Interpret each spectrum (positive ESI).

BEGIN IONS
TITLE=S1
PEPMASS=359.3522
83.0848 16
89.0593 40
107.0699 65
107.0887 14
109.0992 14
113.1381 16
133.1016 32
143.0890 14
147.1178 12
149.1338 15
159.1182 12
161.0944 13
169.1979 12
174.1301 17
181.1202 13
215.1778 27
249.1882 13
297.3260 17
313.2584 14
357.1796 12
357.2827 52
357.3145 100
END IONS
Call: Composition C22H47O3+; not identified further. This scan alone may not settle the call. Much of the strong signal is not assigned to this ion. RT 7.8 min.

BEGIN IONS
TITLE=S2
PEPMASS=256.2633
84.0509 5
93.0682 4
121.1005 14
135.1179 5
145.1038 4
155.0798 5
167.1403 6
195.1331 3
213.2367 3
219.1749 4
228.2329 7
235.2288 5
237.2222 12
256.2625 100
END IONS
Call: Best ion formula, uncertain: C16H34NO+. RT 6.1 min.

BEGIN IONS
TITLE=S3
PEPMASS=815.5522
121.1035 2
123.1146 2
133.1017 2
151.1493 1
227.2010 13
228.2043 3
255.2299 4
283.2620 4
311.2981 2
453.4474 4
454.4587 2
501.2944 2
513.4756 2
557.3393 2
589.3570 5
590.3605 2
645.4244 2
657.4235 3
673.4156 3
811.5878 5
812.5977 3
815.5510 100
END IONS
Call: Fragments with one fitting formula: 133.1017 C10H13+. No confident formula. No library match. RT 7.9 min.

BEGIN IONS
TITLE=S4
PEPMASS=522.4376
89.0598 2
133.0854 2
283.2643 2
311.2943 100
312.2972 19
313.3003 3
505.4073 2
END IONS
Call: Composition C28H60NO7+; not identified further. Much of the strong signal is not assigned to this ion. RT 7.2 min.

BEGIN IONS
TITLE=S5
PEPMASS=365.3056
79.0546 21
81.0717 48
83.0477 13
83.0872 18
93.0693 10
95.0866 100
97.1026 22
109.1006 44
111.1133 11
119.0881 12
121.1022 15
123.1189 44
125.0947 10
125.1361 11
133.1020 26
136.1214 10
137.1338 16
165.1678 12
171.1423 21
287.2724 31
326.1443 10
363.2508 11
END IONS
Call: Composition C23H41O3+; not identified further. RT 6.1 min.

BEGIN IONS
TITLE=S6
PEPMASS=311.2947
79.0546 10 C6H7+
81.0700 29 C6H9+
83.0860 41 C6H11+
95.0875 33
97.0653 11 C6H9O+
97.1018 23 C7H13+
107.0859 13 C8H11+
109.1010 15 C8H13+
111.1185 16
121.1009 38 C9H13+ (C11H26O2 lost)
125.0956 13 C8H13O+ (C12H26O lost)
135.1175 43 C10H15+ (C10H24O2 lost)
149.1323 40 C11H17+ (C9H22O2 lost)
163.1472 17
165.1630 18
177.1634 16
247.2411 100
248.2444 18
265.2534 59 C18H33O+ (C2H6O lost)
266.2579 17
309.2798 56
311.2930 41 C20H39O2+ precursor
END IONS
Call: Composition C20H39O2+; not identified further. Likely class: Fatty Acyls. Confidence 1.00. RT 6.6 min.

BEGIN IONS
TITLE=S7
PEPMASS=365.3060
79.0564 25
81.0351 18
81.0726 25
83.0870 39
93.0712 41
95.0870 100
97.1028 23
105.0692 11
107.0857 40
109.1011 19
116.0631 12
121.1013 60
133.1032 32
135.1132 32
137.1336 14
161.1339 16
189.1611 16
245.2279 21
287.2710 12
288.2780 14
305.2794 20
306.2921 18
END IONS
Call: Composition C23H41O3+; not identified further. This scan alone may not settle the call. RT 6.2 min.

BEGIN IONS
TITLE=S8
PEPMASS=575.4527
81.0725 1
85.1030 1
95.0856 2
171.1383 7 C10H19O2+
199.1692 98 C12H23O2+
200.1732 11
201.1734 1
227.2007 100 C14H27O2+
228.2034 12
255.2321 7 C16H31O2+
256.2362 2
339.3260 4 C22H43O2+
END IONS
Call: [M+H]+ of C32H62O8; probably CCCCCCCCCCCC(=O)OCCOCCOCCOCCOCCOC(=O)CCCCCCCCC or a near isomer. Likely class: Glycerolipids. Confidence 0.71. RT 7.8 min.
Ranked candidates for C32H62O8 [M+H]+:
CCCCCCCCCCCC(=O)OCCOCCOCCOCCOCCOC(=O)CCCCCCCCC: 71%
none of these: 29%

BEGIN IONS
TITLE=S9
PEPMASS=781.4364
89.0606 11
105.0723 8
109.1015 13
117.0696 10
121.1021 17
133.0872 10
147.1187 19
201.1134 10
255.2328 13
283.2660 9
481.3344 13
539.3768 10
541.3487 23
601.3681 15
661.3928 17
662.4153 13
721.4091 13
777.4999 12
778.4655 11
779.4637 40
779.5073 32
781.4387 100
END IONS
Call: Best ion formula, uncertain: C41H65O14+. RT 6.1 min.

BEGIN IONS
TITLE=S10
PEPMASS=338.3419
81.0710 7 C6H9+
83.0863 11 C6H11+
95.0860 7 C7H11+
97.0647 4 C6H9O+
97.1011 12 C7H13+
111.0809 4 C7H11O+
111.1171 6 C8H15+
114.0926 8
125.1333 4 C9H17+
128.1074 6 C7H14NO+
135.1180 4 C10H15+
142.1223 5 C8H16NO+ (C14H28 lost)
156.1397 4
170.1541 4 C10H20NO+ (C12H24 lost)
177.1639 4 C13H21+ (C9H23NO lost)
184.1692 4 C11H22NO+ (C11H22 lost)
198.1850 4 C12H24NO+ (C10H20 lost)
303.3040 13 C22H39+ (H2O + NH3 lost)
304.3059 5
321.3158 25 C22H41O+ (NH3 lost)
322.3177 10
338.3425 100 C22H44NO+ precursor
END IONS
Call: Tentatively the lipid FA 22:1 amide (C22H43NO, [M+H]+). Confidence 0.50. RT 7.7 min.

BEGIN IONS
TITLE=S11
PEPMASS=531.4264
85.1013 4
87.0441 2
95.0865 3
155.1465 1
171.1380 8 C10H19O2+
199.1693 99 C12H23O2+
200.1727 14
227.2009 100 C14H27O2+
228.2040 16
255.2306 8
256.2373 2
END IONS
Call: Best ion formula, uncertain: C30H59O7+. Confidence 0.59. RT 7.9 min.
Ranked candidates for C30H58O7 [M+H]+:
CCCCCCCCCCCC(=O)OCCOCCOCCOCCOC(=O)CCCCCCCCC: 48%
none of these: 52%

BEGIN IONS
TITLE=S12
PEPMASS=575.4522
85.1020 1
95.0869 2
109.0998 1
171.1377 30 C10H19O2+
172.1395 4
199.1692 88 C12H23O2+
200.1721 11
227.2005 100 C14H27O2+
228.2045 12
229.2061 2
255.2323 24 C16H31O2+
256.2358 3
339.3257 2
END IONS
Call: [M+H]+ of C32H62O8; probably CCCCCCCCCCCC(=O)OCCOCCOCCOCCOCCOC(=O)CCCCCCCCC or a near isomer. Likely class: Glycerolipids. Confidence 0.71. RT 7.8 min.
Ranked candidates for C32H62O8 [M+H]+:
CCCCCCCCCCCC(=O)OCCOCCOCCOCCOCCOC(=O)CCCCCCCCC: 71%
none of these: 29%

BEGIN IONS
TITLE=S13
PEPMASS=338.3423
79.0548 6 C6H7+
81.0720 12
83.0861 21 C6H11+
93.0726 5
95.0857 10 C7H11+
97.0649 11 C6H9O+
97.1019 22 C7H13+
100.0765 5 C5H10NO+
109.1024 7
111.0814 10 C7H11O+
111.1181 9
114.0909 7 C6H12NO+
125.1331 7 C9H17+
135.1161 10 C10H15+
156.1400 7
163.1466 5
226.2164 8 C14H28NO+ (C8H16 lost)
268.2608 4
303.3061 16 C22H39+ (H2O + NH3 lost)
321.3168 24 C22H41O+ (NH3 lost)
322.3167 6
338.3427 100 C22H44NO+ precursor
END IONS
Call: Likely the lipid FA 22:1 amide (C22H43NO, [M+H]+). Confidence 0.77. RT 7.6 min.

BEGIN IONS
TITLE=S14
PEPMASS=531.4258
82.0785 2
85.1024 3
95.0862 3
109.1031 2
123.1186 2
153.8411 2
156.1873 1
171.1382 75 C10H19O2+
172.1433 5
175.1356 1
199.1693 83 C12H23O2+
200.1673 5
226.2472 1
227.2010 100 C14H27O2+
228.2040 11
255.1786 1
255.2305 74
256.2364 12
257.2325 2
311.2961 3
528.3923 1
528.4191 2
END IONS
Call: Best ion formula, uncertain: C30H59O7+. Confidence 0.59. RT 8.0 min.
Ranked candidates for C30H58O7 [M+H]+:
CCCCCCCCCCCC(=O)OCCOCCOCCOCCOC(=O)CCCCCCCCC: 48%
none of these: 52%

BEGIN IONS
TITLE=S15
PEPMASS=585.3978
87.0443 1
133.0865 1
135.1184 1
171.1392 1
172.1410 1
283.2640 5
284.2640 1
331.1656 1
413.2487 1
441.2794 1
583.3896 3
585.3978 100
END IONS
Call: Composition C30H58NaO9+; not identified further. This scan alone may not settle the call. RT 6.6 min.

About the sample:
Species: Homo sapiens
Instrument: maXis
Extract: 90% ethanol-water
Material: feces (swab extract)
Title: AMG Veg 500 09222016
